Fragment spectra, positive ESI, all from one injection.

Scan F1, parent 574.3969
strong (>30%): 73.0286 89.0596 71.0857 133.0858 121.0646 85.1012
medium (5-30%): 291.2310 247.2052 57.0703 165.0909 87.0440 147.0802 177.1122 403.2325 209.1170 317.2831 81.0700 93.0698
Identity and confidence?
Tentatively CCCCCCCCCc1ccc(OCCOCCOCCOCCOCCOCCOCCC(=O)O)cc1 or a related isomer (C30H52O9, [M+NH4]+). Retention 433 s.
Fragment ions: 403.2325 = C20H35O8+ | 317.2831 = C22H37O+ | 291.2310 = C19H31O2+ | 247.2052 = C17H27O+ | 209.1170 = C12H17O3+ | 177.1122 = C8H17O4+ | 165.0909 = C10H13O2+ | 147.0802 = C10H11O+ | 121.0646 = C8H9O+ | 93.0698 = C7H9+ | 89.0596 = C4H9O2+ | 87.0440 = C4H7O2+ | 85.1012 = C6H13+ | 81.0700 = C6H9+ | 73.0286 = C3H5O2+ | 71.0857 = C5H11+ | 57.0703 = C4H9+
Chance of each structure for C30H52O9 [M+NH4]+: CCCCCCCCCc1ccc(OCCOCCOCCOCCOCCOCCOCCC(=O)O)cc1, p=0.21 | CCCCCCCCCc1ccc(OCCOCCOCCOCCOCCOCCOCCOC=O)cc1 (in silico), p=0.05 | none of these, p=0.74

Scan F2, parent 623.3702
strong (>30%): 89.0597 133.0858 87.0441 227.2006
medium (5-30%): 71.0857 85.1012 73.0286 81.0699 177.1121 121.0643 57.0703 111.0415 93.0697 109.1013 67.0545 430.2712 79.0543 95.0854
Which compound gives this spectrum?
Fragments with one fitting formula: 109.1013 C8H13+, 95.0854 C7H11+, 93.0697 C7H9+, 89.0597 C4H9O2+, 87.0441 C4H7O2+, 85.1012 C6H13+, 81.0699 C6H9+, 79.0543 C6H7+, 73.0286 C3H5O2+, 71.0857 C5H11+, 67.0545 C5H7+, 57.0703 C4H9+. Commonly read as 89.0597 (polyethylene glycol unit), though other structures fit. Retention 434 s.

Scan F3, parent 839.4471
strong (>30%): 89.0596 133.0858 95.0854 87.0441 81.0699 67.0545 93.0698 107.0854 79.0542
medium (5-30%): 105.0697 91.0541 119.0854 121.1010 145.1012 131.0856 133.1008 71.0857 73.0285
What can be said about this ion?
Fragments with one fitting formula: 145.1012 C11H13+, 131.0856 C10H11+, 121.1010 C9H13+, 119.0854 C9H11+, 107.0854 C8H11+, 105.0697 C8H9+, 95.0854 C7H11+, 93.0698 C7H9+, 91.0541 C7H7+, 89.0596 C4H9O2+, 87.0441 C4H7O2+, 81.0699 C6H9+, 79.0542 C6H7+, 73.0285 C3H5O2+, 71.0857 C5H11+, 67.0545 C5H7+. Commonly read as 91.0541 (benzyl or tropylium), 89.0596 (polyethylene glycol unit), though other structures fit. Retention 434 s.

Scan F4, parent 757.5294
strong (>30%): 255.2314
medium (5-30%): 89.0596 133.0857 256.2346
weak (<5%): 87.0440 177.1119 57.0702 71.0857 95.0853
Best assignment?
Likely CCCCCCCCCCCCCC(=O)OCCOCCOCCOCCOCCOCCOCCOCCOCCOCCOCCOCCO or a close isomer (C38H76O14, [M+H]+). Retention 434 s.
Fragment ions: 255.2314 = C16H31O2+ | 89.0596 = C4H9O2+
Chance of each structure for C38H76O14 [M+H]+: CCCCCCCCCCCCCC(=O)OCCOCCOCCOCCOCCOCCOCCOCCOCCOCCOCCOCCO, p=0.73 | none of these, p=0.27

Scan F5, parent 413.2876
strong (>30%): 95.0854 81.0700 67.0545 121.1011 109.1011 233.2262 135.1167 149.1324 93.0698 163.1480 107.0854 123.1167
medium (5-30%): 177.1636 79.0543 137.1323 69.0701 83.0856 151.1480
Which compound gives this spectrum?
Ion formula probably C23H41O6+. Retention 435 s.
Fragment ions: 233.2262 = C17H29+ | 177.1636 = C13H21+ | 163.1480 = C12H19+ | 151.1480 = C11H19+ | 149.1324 = C11H17+ | 137.1323 = C10H17+ | 135.1167 = C10H15+ | 123.1167 = C9H15+ | 121.1011 = C9H13+ | 109.1011 = C8H13+ | 107.0854 = C8H11+ | 95.0854 = C7H11+ | 93.0698 = C7H9+ | 83.0856 = C6H11+ | 81.0700 = C6H9+ | 79.0543 = C6H7+ | 69.0701 = C5H9+ | 67.0545 = C5H7+
Chance of each structure for C23H40O6 [M+H]+: 2,4-diacetyloxyheptadec-16-enyl acetate, C=CCCCCCCCCCCCC(CC(COC(C)=O)OC(C)=O)OC(C)=O, p=0.22 | none of these, p=0.78

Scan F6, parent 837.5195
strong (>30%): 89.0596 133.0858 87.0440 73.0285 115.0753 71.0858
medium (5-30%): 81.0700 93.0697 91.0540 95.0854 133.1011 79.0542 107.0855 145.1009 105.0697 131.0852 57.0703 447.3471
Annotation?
C40H78NaO16+; most likely C40H78O16 as [M+Na]+. No structure assigned. Another ion of the same compound would help confirm this. Retention 435 s.
Fragment ions: 447.3471 = C28H47O4+ | 145.1009 = C11H13+ | 131.0852 = C10H11+ | 115.0753 = C6H11O2+ | 107.0855 = C8H11+ | 105.0697 = C8H9+ | 95.0854 = C7H11+ | 93.0697 = C7H9+ | 91.0540 = C7H7+ | 89.0596 = C4H9O2+ | 87.0440 = C4H7O2+ | 81.0700 = C6H9+ | 79.0542 = C6H7+ | 73.0285 = C3H5O2+ | 71.0858 = C5H11+ | 57.0703 = C4H9+

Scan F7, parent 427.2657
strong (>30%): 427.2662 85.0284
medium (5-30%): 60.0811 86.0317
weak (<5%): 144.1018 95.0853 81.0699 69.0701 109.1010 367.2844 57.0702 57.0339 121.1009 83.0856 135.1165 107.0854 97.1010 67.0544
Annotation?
Ion formula probably C21H40NaO7+. Retention 435 s.
Fragment ions: 427.2662 = C21H40NaO7+ precursor | 85.0284 = C4H5O2+

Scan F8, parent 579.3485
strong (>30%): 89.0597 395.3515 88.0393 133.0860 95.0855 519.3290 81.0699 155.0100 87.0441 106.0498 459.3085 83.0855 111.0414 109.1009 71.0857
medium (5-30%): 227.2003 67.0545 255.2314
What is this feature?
Tentatively CCCCCCCCCc1ccc(OCCOCCOCCOCCOCCOCCOCCC(=O)O)cc1 or a related isomer (C30H52O9, [M+Na]+). Another ion of the same compound would help confirm this. Retention 435 s.
Fragment ions: 519.3290 = C28H48NaO7+ (loss of C2H4O2) | 395.3515 = C25H47O3+ | 255.2314 = C16H31O2+ | 227.2003 = C14H27O2+ | 111.0414 = C4H8NaO2+ | 109.1009 = C8H13+ | 95.0855 = C7H11+ | 89.0597 = C4H9O2+ | 87.0441 = C4H7O2+ | 83.0855 = C6H11+ | 81.0699 = C6H9+ | 71.0857 = C5H11+ | 67.0545 = C5H7+

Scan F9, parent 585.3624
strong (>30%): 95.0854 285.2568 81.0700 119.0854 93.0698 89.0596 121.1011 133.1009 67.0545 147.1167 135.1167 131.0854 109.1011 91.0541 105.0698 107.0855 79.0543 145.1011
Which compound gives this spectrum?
Tentative formulas, best first: C31H53O10+ 0.82. If C31H53O10+: assigned ions: 285.2568 C21H33+, 147.1167 C11H15+, 145.1011 C11H13+, 135.1167 C10H15+, 131.0854 C10H11+, 121.1011 C9H13+, 119.0854 C9H11+, 109.1011 C8H13+, 107.0855 C8H11+, 105.0698 C8H9+, 95.0854 C7H11+, 93.0698 C7H9+, 91.0541 C7H7+, 89.0596 C4H9O2+, 81.0700 C6H9+, 79.0543 C6H7+, 67.0545 C5H7+. Retention 436 s.

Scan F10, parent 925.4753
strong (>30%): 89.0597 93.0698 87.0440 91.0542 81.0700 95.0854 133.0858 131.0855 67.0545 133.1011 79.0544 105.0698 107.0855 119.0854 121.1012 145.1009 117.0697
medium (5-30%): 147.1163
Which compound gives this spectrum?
Fragments with one fitting formula: 147.1163 C11H15+, 145.1009 C11H13+, 131.0855 C10H11+, 121.1012 C9H13+, 119.0854 C9H11+, 117.0697 C9H9+, 107.0855 C8H11+, 105.0698 C8H9+, 95.0854 C7H11+, 93.0698 C7H9+, 91.0542 C7H7+, 89.0597 C4H9O2+, 87.0440 C4H7O2+, 81.0700 C6H9+, 79.0544 C6H7+, 67.0545 C5H7+. Commonly read as 91.0542 (benzyl or tropylium), 89.0597 (polyethylene glycol unit), though other structures fit. Retention 436 s.

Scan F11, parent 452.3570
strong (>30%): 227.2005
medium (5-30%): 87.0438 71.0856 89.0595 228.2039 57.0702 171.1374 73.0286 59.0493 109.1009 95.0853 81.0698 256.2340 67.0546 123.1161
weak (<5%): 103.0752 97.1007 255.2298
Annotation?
C23H50NO7+; most likely C23H46O7 as [M+NH4]+. No structure assigned. A better scan would help confirm this. Retention 436 s.
Fragment ions: 227.2005 = C14H27O2+ | 171.1374 = C10H19O2+ | 123.1161 = C9H15+ | 109.1009 = C8H13+ | 103.0752 = C5H11O2+ | 97.1007 = C7H13+ | 95.0853 = C7H11+ | 89.0595 = C4H9O2+ | 87.0438 = C4H7O2+ | 81.0698 = C6H9+ | 73.0286 = C3H5O2+ | 71.0856 = C5H11+ | 67.0546 = C5H7+ | 59.0493 = C3H7O+ | 57.0702 = C4H9+
Chance of each structure for C23H46O7 [M+NH4]+: CCCCCCCCCCCC(=O)OCCOCCOCCOCCOCCOC, p=0.45 | none of these, p=0.55

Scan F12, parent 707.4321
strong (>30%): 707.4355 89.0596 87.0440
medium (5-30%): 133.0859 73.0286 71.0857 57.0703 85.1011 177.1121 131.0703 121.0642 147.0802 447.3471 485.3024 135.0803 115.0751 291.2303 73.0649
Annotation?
Fragments with one fitting formula: 135.0803 C9H11O+, 131.0703 C6H11O3+, 115.0751 C6H11O2+, 89.0596 C4H9O2+, 87.0440 C4H7O2+, 85.1011 C6H13+, 73.0649 C4H9O+, 73.0286 C3H5O2+, 71.0857 C5H11+, 57.0703 C4H9+. Commonly read as 89.0596 (polyethylene glycol unit), though other structures fit. Tentative formulas, best first: C34H63N2O13+ 0.26. Retention 437 s.

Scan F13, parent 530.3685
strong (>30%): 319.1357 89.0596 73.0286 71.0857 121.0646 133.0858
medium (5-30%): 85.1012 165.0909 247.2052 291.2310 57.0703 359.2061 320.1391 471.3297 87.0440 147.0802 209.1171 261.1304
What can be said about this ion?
The ion is C28H52NO8+. Retention 438 s.
Fragment ions: 471.3297 = C26H47O7+ (loss of C2H5NO) | 359.2061 = C18H31O7+ | 291.2310 = C19H31O2+ | 247.2052 = C17H27O+ | 209.1171 = C12H17O3+ | 165.0909 = C10H13O2+ | 147.0802 = C10H11O+ | 121.0646 = C8H9O+ | 87.0440 = C4H7O2+ | 85.1012 = C6H13+ | 73.0286 = C3H5O2+ | 71.0857 = C5H11+ | 57.0703 = C4H9+

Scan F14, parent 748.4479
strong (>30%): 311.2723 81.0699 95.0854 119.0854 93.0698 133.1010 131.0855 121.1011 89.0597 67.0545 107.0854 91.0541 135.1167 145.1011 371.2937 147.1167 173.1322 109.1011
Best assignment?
Fragments with one fitting formula: 173.1322 C13H17+, 147.1167 C11H15+, 145.1011 C11H13+, 135.1167 C10H15+, 131.0855 C10H11+, 121.1011 C9H13+, 119.0854 C9H11+, 109.1011 C8H13+, 107.0854 C8H11+, 95.0854 C7H11+, 93.0698 C7H9+, 91.0541 C7H7+, 89.0597 C4H9O2+, 81.0699 C6H9+, 67.0545 C5H7+. Commonly read as 91.0541 (benzyl or tropylium), 89.0597 (polyethylene glycol unit), though other structures fit. Tentative formulas, best first: C37H66NO14+ 0.34. Retention 438 s.

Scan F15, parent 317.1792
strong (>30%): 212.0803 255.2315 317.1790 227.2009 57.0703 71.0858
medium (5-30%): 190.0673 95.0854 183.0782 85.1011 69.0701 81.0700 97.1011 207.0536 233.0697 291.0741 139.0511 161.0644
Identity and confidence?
Fragments with one fitting formula: 97.1011 C7H13+, 95.0854 C7H11+, 85.1011 C6H13+, 81.0700 C6H9+, 71.0858 C5H11+, 69.0701 C5H9+, 57.0703 C4H9+. Retention 439 s.

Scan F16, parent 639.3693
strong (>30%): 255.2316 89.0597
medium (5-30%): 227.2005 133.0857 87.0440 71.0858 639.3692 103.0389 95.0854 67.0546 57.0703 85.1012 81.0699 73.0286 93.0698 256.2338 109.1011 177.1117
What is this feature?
Fragments with one fitting formula: 109.1011 C8H13+, 103.0389 C4H7O3+, 95.0854 C7H11+, 93.0698 C7H9+, 89.0597 C4H9O2+, 87.0440 C4H7O2+, 85.1012 C6H13+, 81.0699 C6H9+, 73.0286 C3H5O2+, 71.0858 C5H11+, 67.0546 C5H7+, 57.0703 C4H9+. Commonly read as 89.0597 (polyethylene glycol unit), though other structures fit. Tentative formulas, best first: C32H56NaO11+ 0.19. Retention 439 s.

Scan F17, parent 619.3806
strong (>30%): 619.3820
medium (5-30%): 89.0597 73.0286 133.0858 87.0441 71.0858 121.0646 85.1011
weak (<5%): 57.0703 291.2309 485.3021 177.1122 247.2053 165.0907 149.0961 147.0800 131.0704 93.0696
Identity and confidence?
Fragments with one fitting formula: 149.0961 C10H13O+, 131.0704 C6H11O3+, 121.0646 C8H9O+, 93.0696 C7H9+, 89.0597 C4H9O2+, 87.0441 C4H7O2+, 85.1011 C6H13+, 73.0286 C3H5O2+, 71.0858 C5H11+, 57.0703 C4H9+. Commonly read as 89.0597 (polyethylene glycol unit), though other structures fit. Tentative formulas, best first: C33H56NaO9+ 0.27; C35H55O9+ 0.08. Retention 439 s.

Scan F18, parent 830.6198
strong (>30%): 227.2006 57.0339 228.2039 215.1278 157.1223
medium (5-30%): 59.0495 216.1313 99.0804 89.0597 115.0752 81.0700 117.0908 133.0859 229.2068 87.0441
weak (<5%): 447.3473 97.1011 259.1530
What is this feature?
Fragments with one fitting formula: 157.1223 C9H17O2+, 117.0908 C6H13O2+, 115.0752 C6H11O2+, 99.0804 C6H11O+, 89.0597 C4H9O2+, 87.0441 C4H7O2+, 81.0700 C6H9+, 59.0495 C3H7O+, 57.0339 C3H5O+. Retention 439 s.

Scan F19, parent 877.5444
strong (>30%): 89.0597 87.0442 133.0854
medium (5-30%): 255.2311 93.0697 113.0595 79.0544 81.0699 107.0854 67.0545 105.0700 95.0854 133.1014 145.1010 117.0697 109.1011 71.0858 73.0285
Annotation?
Ion formula probably C43H82NaO16+. Another ion of the same compound would help confirm this. Retention 439 s.
Fragment ions: 255.2311 = C16H31O2+ | 145.1010 = C11H13+ | 117.0697 = C9H9+ | 113.0595 = C6H9O2+ | 109.1011 = C8H13+ | 107.0854 = C8H11+ | 105.0700 = C8H9+ | 95.0854 = C7H11+ | 93.0697 = C7H9+ | 89.0597 = C4H9O2+ | 87.0442 = C4H7O2+ | 81.0699 = C6H9+ | 79.0544 = C6H7+ | 73.0285 = C3H5O2+ | 71.0858 = C5H11+ | 67.0545 = C5H7+

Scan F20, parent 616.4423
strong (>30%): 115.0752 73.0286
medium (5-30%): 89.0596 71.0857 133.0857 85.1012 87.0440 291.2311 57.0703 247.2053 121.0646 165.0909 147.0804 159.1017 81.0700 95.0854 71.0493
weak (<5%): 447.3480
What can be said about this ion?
Ion formula probably C33H62NO9+. A better scan would help confirm this. Retention 442 s.
Fragment ions: 291.2311 = C19H31O2+ | 247.2053 = C17H27O+ | 165.0909 = C10H13O2+ | 159.1017 = C8H15O3+ | 147.0804 = C10H11O+ | 121.0646 = C8H9O+ | 115.0752 = C6H11O2+ | 95.0854 = C7H11+ | 87.0440 = C4H7O2+ | 85.1012 = C6H13+ | 81.0700 = C6H9+ | 73.0286 = C3H5O2+ | 71.0857 = C5H11+ | 71.0493 = C4H7O+ | 57.0703 = C4H9+

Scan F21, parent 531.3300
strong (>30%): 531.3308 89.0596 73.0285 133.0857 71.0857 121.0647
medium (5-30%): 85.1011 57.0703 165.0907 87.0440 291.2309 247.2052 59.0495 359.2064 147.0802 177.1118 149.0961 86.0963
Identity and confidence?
Fragments with one fitting formula: 149.0961 C10H13O+, 121.0647 C8H9O+, 89.0596 C4H9O2+, 87.0440 C4H7O2+, 86.0963 C5H12N+, 85.1011 C6H13+, 73.0285 C3H5O2+, 71.0857 C5H11+, 59.0495 C3H7O+, 57.0703 C4H9+. Commonly read as 89.0596 (polyethylene glycol unit), though other structures fit. Retention 442 s.

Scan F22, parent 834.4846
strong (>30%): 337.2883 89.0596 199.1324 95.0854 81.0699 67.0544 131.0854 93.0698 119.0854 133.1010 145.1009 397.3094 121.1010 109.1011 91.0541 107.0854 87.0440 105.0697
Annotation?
Fragments with one fitting formula: 145.1009 C11H13+, 131.0854 C10H11+, 121.1010 C9H13+, 119.0854 C9H11+, 109.1011 C8H13+, 107.0854 C8H11+, 105.0697 C8H9+, 95.0854 C7H11+, 93.0698 C7H9+, 91.0541 C7H7+, 89.0596 C4H9O2+, 87.0440 C4H7O2+, 81.0699 C6H9+, 67.0544 C5H7+. Commonly read as 91.0541 (benzyl or tropylium), 89.0596 (polyethylene glycol unit), though other structures fit. Retention 442 s.

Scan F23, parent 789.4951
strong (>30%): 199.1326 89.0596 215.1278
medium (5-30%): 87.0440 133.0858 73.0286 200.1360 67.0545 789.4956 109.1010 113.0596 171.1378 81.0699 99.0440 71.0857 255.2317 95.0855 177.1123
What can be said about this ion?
C39H74NaO14+; most likely C39H74O14 as [M+Na]+. No structure assigned. Another ion of the same compound would help confirm this. Retention 443 s.
Fragment ions: 789.4956 = C39H74NaO14+ precursor | 255.2317 = C16H31O2+ | 215.1278 = C11H19O4+ | 199.1326 = C11H19O3+ | 177.1123 = C8H17O4+ | 171.1378 = C10H19O2+ | 113.0596 = C6H9O2+ | 109.1010 = C8H13+ | 99.0440 = C5H7O2+ | 95.0855 = C7H11+ | 89.0596 = C4H9O2+ | 87.0440 = C4H7O2+ | 81.0699 = C6H9+ | 73.0286 = C3H5O2+ | 71.0857 = C5H11+ | 67.0545 = C5H7+

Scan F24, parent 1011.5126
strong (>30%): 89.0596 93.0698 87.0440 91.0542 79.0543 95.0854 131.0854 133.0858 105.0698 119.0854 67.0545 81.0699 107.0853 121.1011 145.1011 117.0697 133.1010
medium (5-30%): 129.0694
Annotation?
Ion formula probably C49H80NaO20+. Another ion of the same compound would help confirm this. Retention 444 s.
Fragment ions: 145.1011 = C11H13+ | 131.0854 = C10H11+ | 129.0694 = C10H9+ | 121.1011 = C9H13+ | 119.0854 = C9H11+ | 117.0697 = C9H9+ | 107.0853 = C8H11+ | 105.0698 = C8H9+ | 95.0854 = C7H11+ | 93.0698 = C7H9+ | 91.0542 = C7H7+ | 89.0596 = C4H9O2+ | 87.0440 = C4H7O2+ | 81.0699 = C6H9+ | 79.0543 = C6H7+ | 67.0545 = C5H7+

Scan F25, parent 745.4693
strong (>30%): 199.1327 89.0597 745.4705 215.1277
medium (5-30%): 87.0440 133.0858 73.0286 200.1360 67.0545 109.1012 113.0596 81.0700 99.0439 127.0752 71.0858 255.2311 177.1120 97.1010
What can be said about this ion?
C37H70NaO13+; most likely C37H70O13 as [M+Na]+. No structure assigned. Another ion of the same compound would help confirm this. Retention 444 s.
Fragment ions: 745.4705 = C37H70NaO13+ precursor | 255.2311 = C16H31O2+ | 215.1277 = C11H19O4+ | 199.1327 = C11H19O3+ | 177.1120 = C8H17O4+ | 127.0752 = C7H11O2+ | 113.0596 = C6H9O2+ | 109.1012 = C8H13+ | 99.0439 = C5H7O2+ | 97.1010 = C7H13+ | 89.0597 = C4H9O2+ | 87.0440 = C4H7O2+ | 81.0700 = C6H9+ | 73.0286 = C3H5O2+ | 71.0858 = C5H11+ | 67.0545 = C5H7+

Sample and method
Organism or sample type: Homo sapiens
Mass spectrometer: Q Exactive
Study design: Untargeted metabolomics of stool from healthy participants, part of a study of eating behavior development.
Material: stool
Extract: ethanol-water (9:1)
Method: C18 RP-UHPLC, Q Exactive, positive mode
Clinical group: healthy
Data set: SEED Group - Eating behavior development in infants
